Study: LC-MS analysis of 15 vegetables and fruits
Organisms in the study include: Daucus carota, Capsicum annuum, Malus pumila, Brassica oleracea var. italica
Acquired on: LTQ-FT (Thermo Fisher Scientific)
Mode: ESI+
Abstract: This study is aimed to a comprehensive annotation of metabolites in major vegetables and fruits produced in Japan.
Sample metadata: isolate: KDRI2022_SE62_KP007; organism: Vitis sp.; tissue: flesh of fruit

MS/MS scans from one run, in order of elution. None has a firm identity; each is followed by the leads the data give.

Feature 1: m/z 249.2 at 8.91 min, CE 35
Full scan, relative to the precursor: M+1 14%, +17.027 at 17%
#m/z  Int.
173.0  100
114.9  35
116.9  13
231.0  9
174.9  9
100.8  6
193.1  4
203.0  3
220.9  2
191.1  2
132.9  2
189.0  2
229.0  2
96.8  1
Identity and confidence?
Ion formula probably C13H29O4+. The call may need more than this one scan.

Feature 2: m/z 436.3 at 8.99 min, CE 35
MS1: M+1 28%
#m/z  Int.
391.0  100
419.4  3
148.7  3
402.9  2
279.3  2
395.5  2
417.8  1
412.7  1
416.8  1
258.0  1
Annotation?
Ion formula probably C26H46NO4+. The call may need more than this one scan.

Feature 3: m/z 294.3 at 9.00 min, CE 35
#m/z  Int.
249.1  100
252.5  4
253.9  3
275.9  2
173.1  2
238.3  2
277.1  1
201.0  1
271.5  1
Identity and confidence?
Ion formula probably C15H36NO4+. The call may need more than this one scan.

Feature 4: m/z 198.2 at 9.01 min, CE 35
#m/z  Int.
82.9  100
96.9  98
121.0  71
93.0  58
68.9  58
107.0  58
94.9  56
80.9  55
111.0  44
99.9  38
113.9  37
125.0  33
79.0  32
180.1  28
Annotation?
Ion formula probably C12H24NO+. The call may need more than this one scan.

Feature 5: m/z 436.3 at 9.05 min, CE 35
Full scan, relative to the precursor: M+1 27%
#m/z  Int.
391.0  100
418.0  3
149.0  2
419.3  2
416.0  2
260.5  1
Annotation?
Ion formula probably C26H46NO4+. The call may need more than this one scan.

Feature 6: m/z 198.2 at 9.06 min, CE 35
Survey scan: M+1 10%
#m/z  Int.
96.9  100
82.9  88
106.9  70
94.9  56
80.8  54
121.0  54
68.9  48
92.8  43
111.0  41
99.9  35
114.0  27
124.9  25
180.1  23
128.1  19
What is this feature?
Ion formula probably C12H24NO+. The call may need more than this one scan.

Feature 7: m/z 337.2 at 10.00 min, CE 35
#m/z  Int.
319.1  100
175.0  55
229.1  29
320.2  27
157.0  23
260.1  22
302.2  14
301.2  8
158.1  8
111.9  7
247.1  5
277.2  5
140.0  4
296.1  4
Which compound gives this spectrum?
Ion formula probably C12H25N4O7+. The call may need more than this one scan.

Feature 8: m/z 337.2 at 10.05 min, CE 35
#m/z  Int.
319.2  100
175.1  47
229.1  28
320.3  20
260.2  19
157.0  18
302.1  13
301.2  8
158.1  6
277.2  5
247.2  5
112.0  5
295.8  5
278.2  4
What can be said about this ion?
Ion formula probably C12H25N4O7+. The call may need more than this one scan.

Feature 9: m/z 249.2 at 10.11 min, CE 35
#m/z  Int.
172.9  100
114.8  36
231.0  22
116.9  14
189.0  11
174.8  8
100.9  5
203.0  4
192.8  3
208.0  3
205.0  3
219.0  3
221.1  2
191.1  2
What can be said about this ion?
Ion formula probably C13H29O4+. The call may need more than this one scan.

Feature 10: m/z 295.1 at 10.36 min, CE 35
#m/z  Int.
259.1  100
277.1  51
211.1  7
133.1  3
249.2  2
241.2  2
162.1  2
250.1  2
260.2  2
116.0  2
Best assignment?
Ion formula probably C11H23N2O7+. The call may need more than this one scan.

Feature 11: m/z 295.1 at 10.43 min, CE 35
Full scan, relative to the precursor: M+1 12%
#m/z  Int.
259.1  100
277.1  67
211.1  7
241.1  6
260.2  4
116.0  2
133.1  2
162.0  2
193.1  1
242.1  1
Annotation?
Ion formula probably C11H23N2O7+. The call may need more than this one scan.

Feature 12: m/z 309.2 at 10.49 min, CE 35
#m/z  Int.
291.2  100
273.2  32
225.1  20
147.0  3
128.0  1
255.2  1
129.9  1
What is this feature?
Ion formula probably C12H25N2O7+. The call may need more than this one scan.

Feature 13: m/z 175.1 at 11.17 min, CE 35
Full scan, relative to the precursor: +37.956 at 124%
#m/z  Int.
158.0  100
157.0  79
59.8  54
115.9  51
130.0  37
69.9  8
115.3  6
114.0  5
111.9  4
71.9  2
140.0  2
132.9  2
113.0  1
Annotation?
Ion formula probably C6H15N4O2+. The call may need more than this one scan.

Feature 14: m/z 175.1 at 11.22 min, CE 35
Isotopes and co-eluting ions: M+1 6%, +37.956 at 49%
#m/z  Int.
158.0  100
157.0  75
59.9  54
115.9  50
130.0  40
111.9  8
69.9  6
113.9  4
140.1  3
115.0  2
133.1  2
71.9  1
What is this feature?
Ion formula probably C6H15N4O2+. The call may need more than this one scan.

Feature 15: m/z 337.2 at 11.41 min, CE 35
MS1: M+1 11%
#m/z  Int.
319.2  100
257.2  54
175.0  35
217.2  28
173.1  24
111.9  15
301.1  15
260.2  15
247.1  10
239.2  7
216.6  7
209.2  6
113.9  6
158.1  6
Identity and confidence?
Ion formula probably C12H25N4O7+. The call may need more than this one scan.

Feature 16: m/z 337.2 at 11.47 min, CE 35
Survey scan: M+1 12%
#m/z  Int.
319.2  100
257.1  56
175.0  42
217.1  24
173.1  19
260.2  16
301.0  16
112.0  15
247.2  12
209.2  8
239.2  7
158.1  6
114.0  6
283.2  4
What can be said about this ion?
Ion formula probably C12H25N4O7+. The call may need more than this one scan.

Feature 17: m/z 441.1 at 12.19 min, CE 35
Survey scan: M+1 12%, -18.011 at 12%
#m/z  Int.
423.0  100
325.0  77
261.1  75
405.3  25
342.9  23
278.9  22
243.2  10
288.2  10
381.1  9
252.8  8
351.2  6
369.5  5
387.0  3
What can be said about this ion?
Ion formula probably C17H22NaO12+. The call may need more than this one scan.

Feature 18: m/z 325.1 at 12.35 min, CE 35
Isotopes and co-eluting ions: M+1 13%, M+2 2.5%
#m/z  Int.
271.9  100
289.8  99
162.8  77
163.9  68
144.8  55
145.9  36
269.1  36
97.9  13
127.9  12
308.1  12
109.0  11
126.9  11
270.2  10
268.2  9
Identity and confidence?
Ion formula probably C12H21O10+. The call may need more than this one scan.

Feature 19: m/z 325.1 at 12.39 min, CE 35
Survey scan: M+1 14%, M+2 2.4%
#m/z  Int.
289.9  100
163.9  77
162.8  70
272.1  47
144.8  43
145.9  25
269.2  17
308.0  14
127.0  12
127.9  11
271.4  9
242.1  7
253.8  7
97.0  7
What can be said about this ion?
Ion formula probably C12H21O10+. The call may need more than this one scan.

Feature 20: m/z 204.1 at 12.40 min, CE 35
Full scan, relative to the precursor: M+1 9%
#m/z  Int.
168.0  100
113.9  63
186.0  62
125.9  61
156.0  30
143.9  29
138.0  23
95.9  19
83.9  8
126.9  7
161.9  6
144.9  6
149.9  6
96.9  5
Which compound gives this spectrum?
Ion formula probably C8H14NO5+. The call may need more than this one scan.

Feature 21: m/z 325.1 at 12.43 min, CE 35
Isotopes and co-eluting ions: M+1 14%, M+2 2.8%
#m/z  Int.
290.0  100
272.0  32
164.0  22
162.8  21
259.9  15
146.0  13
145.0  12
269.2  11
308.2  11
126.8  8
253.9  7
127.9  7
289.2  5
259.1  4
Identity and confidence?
Ion formula probably C12H21O10+. The call may need more than this one scan.

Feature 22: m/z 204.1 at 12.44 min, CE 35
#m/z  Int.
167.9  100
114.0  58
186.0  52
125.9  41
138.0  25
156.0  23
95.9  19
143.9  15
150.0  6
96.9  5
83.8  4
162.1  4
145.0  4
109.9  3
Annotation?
Ion formula probably C8H14NO5+. The call may need more than this one scan.

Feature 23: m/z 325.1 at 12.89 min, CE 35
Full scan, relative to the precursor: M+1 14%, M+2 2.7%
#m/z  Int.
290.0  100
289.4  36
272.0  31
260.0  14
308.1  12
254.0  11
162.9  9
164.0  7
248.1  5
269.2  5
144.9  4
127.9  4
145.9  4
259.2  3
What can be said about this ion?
Ion formula probably C12H21O10+. The call may need more than this one scan.

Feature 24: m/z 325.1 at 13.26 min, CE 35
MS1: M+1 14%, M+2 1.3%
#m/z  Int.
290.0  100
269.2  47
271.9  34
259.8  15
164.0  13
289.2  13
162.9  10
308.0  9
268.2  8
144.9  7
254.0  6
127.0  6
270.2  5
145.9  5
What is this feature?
Ion formula probably C12H21O10+. The call may need more than this one scan.

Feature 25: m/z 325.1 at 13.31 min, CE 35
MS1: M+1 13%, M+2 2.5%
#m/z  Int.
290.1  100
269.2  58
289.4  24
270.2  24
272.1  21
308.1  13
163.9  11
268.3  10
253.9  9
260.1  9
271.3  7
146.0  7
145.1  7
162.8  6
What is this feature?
Ion formula probably C12H21O10+. The call may need more than this one scan.

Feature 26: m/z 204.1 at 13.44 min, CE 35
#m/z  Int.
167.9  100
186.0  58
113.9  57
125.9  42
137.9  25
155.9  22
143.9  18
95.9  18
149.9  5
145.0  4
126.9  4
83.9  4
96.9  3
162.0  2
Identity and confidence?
Ion formula probably C8H14NO5+. The call may need more than this one scan.

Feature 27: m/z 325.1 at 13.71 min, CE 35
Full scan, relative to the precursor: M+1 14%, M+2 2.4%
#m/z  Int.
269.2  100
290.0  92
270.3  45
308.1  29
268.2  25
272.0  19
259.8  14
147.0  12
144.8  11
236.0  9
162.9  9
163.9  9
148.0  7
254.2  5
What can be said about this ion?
Ion formula probably C12H21O10+. The call may need more than this one scan.

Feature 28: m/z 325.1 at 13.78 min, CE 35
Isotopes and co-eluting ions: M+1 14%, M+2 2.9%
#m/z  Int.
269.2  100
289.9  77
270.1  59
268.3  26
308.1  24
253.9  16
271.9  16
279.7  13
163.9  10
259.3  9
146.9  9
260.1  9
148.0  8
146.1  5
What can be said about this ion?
Ion formula probably C12H21O10+. The call may need more than this one scan.

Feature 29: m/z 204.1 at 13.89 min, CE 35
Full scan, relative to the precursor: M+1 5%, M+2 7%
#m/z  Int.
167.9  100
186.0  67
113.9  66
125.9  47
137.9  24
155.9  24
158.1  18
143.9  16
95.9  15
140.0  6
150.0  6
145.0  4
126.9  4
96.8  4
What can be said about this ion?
Ion formula probably C8H14NO5+. The call may need more than this one scan.
